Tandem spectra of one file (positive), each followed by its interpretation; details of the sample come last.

dict(Title="F1", PrecMz=423.2238, peaks=[(310.1404,121,"C14H20N3O5+"),(294.1153,96),(293.1144,598,"C14H17N2O5+"),(292.1287,999,"C14H18N3O4+"),(248.1056,80),(247.1078,429,"C13H15N2O3+"),(246.1241,72,"C13H16N3O2+"),(242.1485,163),(225.1245,122,"C11H17N2O3+"),(214.1548,63,"C10H20N3O2+"),(208.0958,204,"C9H12N4O2+•"),(197.1292,55,"C10H17N2O2+"),(183.0844,65),(182.0809,610,"C9H12NO3+"),(169.1342,66,"C9H17N2O+"),(166.0860,112,"C9H12NO2+"),(165.0546,167,"C9H9O3+"),(136.0758,345,"C8H10NO+"),(131.1181,593,"C6H15N2O+"),(101.0713,87,"C4H9N2O+"),(86.0970,568,"C5H12N+"),(84.0449,68,"C4H6NO+")])
Result: Tentatively Leu-Gln-Tyr, CC(C)CC(N)C(=O)NC(CCC(N)=O)C(=O)NC(Cc1ccc(O)cc1)C(=O)O or a related isomer (C20H30N4O6, [M+H]+). Class: Polypeptides. Elutes at 2.7 min.
Possible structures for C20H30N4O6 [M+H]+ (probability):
- Leu-Gln-Tyr, CC(C)CC(N)C(=O)NC(CCC(N)=O)C(=O)NC(Cc1ccc(O)cc1)C(=O)O 0.41
- Ile-Gln-Tyr, CCC(C)C(N)C(=O)NC(CCC(N)=O)C(=O)NC(Cc1ccc(O)cc1)C(=O)O 0.16
- none of these 0.43

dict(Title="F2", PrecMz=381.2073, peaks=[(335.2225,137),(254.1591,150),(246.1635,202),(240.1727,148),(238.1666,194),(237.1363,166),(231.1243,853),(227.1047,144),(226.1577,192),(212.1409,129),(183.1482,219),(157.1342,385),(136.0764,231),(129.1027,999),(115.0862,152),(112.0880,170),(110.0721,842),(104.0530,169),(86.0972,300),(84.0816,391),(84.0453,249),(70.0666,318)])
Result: Small ions: 157.1342 C8H17N2O+, 136.0764 C8H10NO+, 129.1027 C6H13N2O+, 115.0862 C5H11N2O+, 86.0972 C5H12N+, 84.0816 C5H10N+. Commonly read as 136.0764 (tyrosine immonium), 86.0972 (leucine or isoleucine immonium), 84.0816 (lysine or pipecolate immonium), though other structures fit. Elutes at 3.1 min.

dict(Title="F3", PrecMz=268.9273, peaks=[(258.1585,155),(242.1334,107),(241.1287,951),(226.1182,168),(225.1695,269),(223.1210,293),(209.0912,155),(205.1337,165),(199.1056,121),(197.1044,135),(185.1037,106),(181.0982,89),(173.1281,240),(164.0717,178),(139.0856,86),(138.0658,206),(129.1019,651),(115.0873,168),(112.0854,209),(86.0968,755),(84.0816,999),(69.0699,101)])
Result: Not annotated. Elutes at 2.8 min.

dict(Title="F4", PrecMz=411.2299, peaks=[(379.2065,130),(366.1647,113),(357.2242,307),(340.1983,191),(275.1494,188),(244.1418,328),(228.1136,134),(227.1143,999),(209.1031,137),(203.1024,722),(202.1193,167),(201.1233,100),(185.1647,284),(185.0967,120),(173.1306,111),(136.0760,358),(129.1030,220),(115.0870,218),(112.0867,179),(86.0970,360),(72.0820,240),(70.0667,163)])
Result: Small ions: 136.0760 C8H10NO+, 129.1030 C6H13N2O+, 115.0870 C5H11N2O+, 112.0867 C5H10N3+, 86.0970 C5H12N+. Commonly read as 136.0760 (tyrosine immonium), 86.0970 (leucine or isoleucine immonium), though other structures fit. Elutes at 3.0 min.

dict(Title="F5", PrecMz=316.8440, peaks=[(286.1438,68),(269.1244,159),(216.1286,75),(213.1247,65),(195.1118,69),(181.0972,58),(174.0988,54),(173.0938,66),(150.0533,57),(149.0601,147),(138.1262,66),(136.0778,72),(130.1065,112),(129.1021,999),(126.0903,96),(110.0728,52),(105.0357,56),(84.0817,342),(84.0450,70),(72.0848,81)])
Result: Small ions: 84.0817 C5H10N+, 84.0450 C4H6NO+. Commonly read as 84.0817 (lysine or pipecolate immonium), though other structures fit. Elutes at 1.5 min.

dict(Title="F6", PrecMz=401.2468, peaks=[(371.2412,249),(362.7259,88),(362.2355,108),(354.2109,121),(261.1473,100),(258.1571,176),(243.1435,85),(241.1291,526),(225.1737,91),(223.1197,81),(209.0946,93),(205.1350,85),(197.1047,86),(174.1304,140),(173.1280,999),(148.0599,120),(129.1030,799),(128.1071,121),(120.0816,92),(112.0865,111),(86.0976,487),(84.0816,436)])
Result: Small ions: 129.1030 C6H13N2O+, 128.1071 C7H14NO+, 120.0816 C8H10N+, 112.0865 C5H10N3+, 84.0816 C5H10N+. Commonly read as 84.0816 (lysine or pipecolate immonium), though other structures fit. Elutes at 2.7 min.

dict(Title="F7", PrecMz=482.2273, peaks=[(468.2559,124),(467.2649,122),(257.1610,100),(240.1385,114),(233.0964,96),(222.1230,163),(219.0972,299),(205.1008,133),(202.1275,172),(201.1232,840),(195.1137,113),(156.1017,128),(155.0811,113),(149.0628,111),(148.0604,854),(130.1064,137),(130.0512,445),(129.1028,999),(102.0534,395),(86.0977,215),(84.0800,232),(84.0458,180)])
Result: Small ions: 129.1028 C6H13N2O+. Elutes at 3.1 min.

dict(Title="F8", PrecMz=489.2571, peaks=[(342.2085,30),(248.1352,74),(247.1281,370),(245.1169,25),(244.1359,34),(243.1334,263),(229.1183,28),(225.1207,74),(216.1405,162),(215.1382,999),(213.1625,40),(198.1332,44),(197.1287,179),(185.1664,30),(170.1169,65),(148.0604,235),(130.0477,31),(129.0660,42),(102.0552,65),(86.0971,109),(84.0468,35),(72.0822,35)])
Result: Tentative composition C21H37N4O9+. A better scan would help confirm this. Elutes at 1.6 min.

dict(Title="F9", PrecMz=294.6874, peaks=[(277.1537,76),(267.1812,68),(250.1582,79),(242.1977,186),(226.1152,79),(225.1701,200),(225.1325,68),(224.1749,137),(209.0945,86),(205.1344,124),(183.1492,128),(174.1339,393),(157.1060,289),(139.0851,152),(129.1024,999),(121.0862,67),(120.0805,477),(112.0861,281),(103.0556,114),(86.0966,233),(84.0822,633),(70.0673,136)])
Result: Small ions: 86.0966 C5H12N+. Commonly read as 86.0966 (leucine or isoleucine immonium), though other structures fit. Elutes at 2.7 min.

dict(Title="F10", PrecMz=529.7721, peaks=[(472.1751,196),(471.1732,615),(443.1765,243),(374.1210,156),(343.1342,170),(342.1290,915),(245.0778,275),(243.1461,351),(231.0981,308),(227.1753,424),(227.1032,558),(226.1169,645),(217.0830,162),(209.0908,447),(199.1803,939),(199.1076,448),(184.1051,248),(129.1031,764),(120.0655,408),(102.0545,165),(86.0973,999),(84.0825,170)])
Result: Small ions: 129.1031 C6H13N2O+, 120.0655 C4H10NO3+, 102.0545 C4H8NO2+, 86.0973 C5H12N+. Commonly read as 86.0973 (leucine or isoleucine immonium), though other structures fit. Elutes at 2.8 min.

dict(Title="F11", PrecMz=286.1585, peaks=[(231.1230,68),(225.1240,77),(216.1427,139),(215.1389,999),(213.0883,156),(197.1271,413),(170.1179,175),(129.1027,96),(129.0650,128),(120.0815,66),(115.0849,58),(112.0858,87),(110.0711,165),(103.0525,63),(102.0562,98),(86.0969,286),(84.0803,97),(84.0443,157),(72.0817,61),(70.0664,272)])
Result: Small ions: 170.1179 C9H16NO2+, 129.1027 C6H13N2O+, 120.0815 C8H10N+, 110.0711 C5H8N3+, 86.0969 C5H12N+, 84.0803 C5H10N+, 84.0443 C4H6NO+. Commonly read as 110.0711 (histidine immonium), 86.0969 (leucine or isoleucine immonium), 84.0443 (glutamate or glutamine fragment), though other structures fit. Elutes at 3.0 min.

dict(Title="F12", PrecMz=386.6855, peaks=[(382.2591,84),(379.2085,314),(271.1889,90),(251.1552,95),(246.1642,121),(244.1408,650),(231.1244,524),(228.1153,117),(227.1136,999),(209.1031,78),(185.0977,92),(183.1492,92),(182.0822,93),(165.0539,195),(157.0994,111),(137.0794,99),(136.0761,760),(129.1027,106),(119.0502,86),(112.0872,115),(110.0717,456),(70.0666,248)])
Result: Small ions: 136.0761 C8H10NO+, 129.1027 C6H13N2O+, 112.0872 C5H10N3+, 110.0717 C5H8N3+. Commonly read as 136.0761 (tyrosine immonium), 110.0717 (histidine immonium), though other structures fit. Elutes at 3.0 min.

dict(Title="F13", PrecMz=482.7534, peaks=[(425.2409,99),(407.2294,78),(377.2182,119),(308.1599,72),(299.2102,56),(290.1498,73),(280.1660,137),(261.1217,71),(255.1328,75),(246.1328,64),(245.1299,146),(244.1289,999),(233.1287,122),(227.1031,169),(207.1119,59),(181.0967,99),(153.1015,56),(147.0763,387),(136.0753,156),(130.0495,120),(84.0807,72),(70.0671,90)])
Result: Small ions: 147.0763 C5H11N2O3+, 130.0495 C5H8NO3+, 84.0807 C5H10N+. Elutes at 2.9 min.

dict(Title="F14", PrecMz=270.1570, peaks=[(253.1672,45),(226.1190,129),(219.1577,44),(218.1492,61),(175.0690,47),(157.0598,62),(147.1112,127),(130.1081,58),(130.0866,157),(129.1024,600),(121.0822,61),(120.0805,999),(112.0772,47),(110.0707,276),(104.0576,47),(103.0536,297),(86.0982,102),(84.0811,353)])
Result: Small ions: 129.1024 C6H13N2O+, 120.0805 C8H10N+, 84.0811 C5H10N+. Commonly read as 120.0805 (phenylalanine immonium), 84.0811 (lysine or pipecolate immonium), though other structures fit. Elutes at 1.8 min.

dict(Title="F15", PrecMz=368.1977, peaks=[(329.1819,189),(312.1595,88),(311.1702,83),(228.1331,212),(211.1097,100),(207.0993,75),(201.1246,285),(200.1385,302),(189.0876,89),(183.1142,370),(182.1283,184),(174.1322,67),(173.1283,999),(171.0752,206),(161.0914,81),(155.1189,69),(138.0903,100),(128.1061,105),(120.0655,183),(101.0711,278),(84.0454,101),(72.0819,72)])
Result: Small ions: 155.1189 C8H15N2O+, 120.0655 C4H10NO3+, 101.0711 C4H9N2O+. Elutes at 1.8 min.

dict(Title="F16", PrecMz=775.3819, peaks=[(775.3826,437,"C32H55N8O14+ precursor"),(561.2493,104,"C17H37N8O13+"),(560.2713,167,"C26H42NO12+"),(559.2712,647),(541.2615,292),(531.2772,231),(490.2176,83),(449.2083,296),(446.1894,112),(430.2274,93),(428.1832,98),(412.2143,92),(373.2108,98,"C17H25N8O2+"),(345.1402,275),(328.1579,192,"C8H22N7O7+"),(317.1436,80),(286.1752,200,"C11H22N6O3+•"),(274.1029,114,"C10H16N3O6+"),(218.1220,122),(217.1180,999,"C9H17N2O4+"),(215.1396,291,"C10H19N2O3+"),(187.1443,287,"C9H19N2O2+")])
Result: Tentative composition C32H55N8O14+. Elutes at 1.9 min.

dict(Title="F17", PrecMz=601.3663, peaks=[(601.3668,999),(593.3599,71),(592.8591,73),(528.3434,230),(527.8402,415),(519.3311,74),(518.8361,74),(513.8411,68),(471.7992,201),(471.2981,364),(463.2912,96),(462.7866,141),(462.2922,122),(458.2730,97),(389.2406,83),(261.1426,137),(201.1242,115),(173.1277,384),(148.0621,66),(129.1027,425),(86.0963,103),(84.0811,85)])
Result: Small ions: 148.0621 C6H6N5+, 129.1027 C6H13N2O+, 86.0963 C5H12N+, 84.0811 C5H10N+. Commonly read as 86.0963 (leucine or isoleucine immonium), 84.0811 (lysine or pipecolate immonium), though other structures fit. Elutes at 2.8 min.

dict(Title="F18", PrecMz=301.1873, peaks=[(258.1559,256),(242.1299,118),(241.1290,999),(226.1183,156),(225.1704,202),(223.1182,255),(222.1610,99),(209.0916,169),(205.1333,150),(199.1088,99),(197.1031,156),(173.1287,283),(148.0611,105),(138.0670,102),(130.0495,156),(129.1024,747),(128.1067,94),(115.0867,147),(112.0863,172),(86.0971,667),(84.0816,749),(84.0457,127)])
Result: Small ions: 173.1287 C8H17N2O2+, 130.0495 C5H8NO3+, 129.1024 C6H13N2O+, 115.0867 C5H11N2O+, 86.0971 C5H12N+, 84.0816 C5H10N+. Commonly read as 86.0971 (leucine or isoleucine immonium), 84.0816 (lysine or pipecolate immonium), though other structures fit. Tentative formulas, best first: C13H25N4O4+ (score 0.25, explains 74%). Elutes at 2.8 min.

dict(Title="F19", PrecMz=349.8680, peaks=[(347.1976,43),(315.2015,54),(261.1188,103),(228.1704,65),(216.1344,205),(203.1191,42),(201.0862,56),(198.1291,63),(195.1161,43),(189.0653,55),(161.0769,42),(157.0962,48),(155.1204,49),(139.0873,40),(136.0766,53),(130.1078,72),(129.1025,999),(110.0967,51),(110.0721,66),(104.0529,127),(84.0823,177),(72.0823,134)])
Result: Small ions: 136.0766 C8H10NO+, 129.1025 C6H13N2O+, 110.0967 C7H12N+. Elutes at 3.0 min.

dict(Title="F20", PrecMz=735.3873, peaks=[(735.3869,148,"C30H55N8O13+ precursor"),(699.3677,49,"C30H51N8O11+"),(616.3323,51,"C26H46N7O10+"),(598.3195,70),(535.2737,129),(530.3020,53),(529.2986,155),(517.2616,54),(511.2879,76),(429.2535,69),(428.2506,317),(355.1980,47),(330.1847,160),(329.1819,999),(312.1577,53,"C15H18N7O+"),(311.1711,97),(228.1348,247,"C10H18N3O3+"),(201.1233,233,"C9H17N2O3+"),(200.1391,154,"C9H18N3O2+"),(189.0867,46,"C7H13N2O4+"),(173.1286,233,"C8H17N2O2+"),(101.0711,139,"C4H9N2O+")])
Result: Tentative composition C30H55N8O13+. Elutes at 1.6 min.

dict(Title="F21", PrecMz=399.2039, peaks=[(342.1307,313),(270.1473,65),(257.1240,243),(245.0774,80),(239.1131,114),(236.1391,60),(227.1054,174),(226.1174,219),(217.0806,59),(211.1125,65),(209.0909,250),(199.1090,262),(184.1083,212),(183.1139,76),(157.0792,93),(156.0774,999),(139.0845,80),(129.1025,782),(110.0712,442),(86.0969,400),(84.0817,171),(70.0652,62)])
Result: Small ions: 129.1025 C6H13N2O+, 110.0712 C5H8N3+, 86.0969 C5H12N+, 70.0652 C4H8N+. Commonly read as 110.0712 (histidine immonium), 86.0969 (leucine or isoleucine immonium), though other structures fit. Elutes at 1.6 min.

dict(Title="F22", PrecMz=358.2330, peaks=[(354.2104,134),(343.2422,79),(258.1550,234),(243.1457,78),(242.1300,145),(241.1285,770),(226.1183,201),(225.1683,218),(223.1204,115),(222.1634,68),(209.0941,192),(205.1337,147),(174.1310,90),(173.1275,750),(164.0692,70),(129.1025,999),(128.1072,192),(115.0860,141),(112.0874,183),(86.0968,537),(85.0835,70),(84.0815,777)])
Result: Small ions: 129.1025 C6H13N2O+, 128.1072 C7H14NO+, 112.0874 C5H10N3+, 86.0968 C5H12N+, 84.0815 C5H10N+. Commonly read as 86.0968 (leucine or isoleucine immonium), 84.0815 (lysine or pipecolate immonium), though other structures fit. Elutes at 2.8 min.

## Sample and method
Source given for the study: food metagenome
MS platform: maXis
Material: Sour_cream
Extract: ethanol-water (19:1)
Setting: solid material, frozen
Method: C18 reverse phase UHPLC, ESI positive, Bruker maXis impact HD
Data set: GFOP - Food - Beverage - Data set 1
